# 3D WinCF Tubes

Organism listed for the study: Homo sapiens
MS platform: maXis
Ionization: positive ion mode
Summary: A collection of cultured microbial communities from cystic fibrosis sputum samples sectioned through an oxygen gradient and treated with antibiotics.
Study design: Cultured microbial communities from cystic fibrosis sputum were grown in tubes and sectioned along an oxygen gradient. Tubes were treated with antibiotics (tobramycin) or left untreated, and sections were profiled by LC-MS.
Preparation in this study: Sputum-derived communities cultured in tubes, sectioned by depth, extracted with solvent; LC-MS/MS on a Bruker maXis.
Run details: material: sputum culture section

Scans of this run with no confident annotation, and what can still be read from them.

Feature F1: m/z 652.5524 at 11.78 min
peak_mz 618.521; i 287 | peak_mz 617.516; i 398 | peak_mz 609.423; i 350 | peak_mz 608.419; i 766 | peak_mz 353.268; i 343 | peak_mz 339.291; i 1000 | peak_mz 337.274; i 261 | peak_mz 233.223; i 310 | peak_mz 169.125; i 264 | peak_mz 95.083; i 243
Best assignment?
Tentative composition C39H74NO6+. A better scan would help confirm this. Much of the strong signal is not assigned to this ion.

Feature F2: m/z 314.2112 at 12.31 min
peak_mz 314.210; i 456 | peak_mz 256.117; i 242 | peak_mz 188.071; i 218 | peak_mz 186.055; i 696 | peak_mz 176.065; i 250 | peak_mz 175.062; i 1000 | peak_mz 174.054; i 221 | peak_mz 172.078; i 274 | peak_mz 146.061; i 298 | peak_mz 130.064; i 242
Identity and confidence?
Ion C20H28NO2+, likely [M+H]+ of C20H27NO2; structure open.

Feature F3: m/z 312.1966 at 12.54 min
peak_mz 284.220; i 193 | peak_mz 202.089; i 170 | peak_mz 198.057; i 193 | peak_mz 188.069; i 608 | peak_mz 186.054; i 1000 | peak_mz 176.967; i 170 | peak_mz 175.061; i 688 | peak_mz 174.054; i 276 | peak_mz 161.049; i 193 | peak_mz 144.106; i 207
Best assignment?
Tentative composition C20H26NO2+. Estimated probability 0.63.
Assigned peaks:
174.054: C10H8NO2+
186.054: C11H8NO2+
188.069: C11H10NO2+

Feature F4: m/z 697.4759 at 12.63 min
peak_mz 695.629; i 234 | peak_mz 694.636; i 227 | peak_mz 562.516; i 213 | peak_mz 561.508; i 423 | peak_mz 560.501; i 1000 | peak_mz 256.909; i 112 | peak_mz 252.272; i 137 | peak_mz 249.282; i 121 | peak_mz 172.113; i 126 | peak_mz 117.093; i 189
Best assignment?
Tentative composition C37H71NaO8P+. Another ion of the same compound would help confirm this.

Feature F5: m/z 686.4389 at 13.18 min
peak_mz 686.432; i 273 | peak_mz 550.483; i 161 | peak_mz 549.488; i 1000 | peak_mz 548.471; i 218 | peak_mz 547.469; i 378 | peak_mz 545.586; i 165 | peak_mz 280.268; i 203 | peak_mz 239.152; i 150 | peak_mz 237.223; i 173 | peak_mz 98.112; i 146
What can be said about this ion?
A weak lead: PS 30:2, C36H66NO10P, [M+H-H2O]+. Estimated probability 0.51.
Assigned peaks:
237.223: C16H29O+
547.469: C35H63O4+
549.488: C35H65O4+
550.483: C34H64NO4+
686.432: C36H65NO9P+ precursor
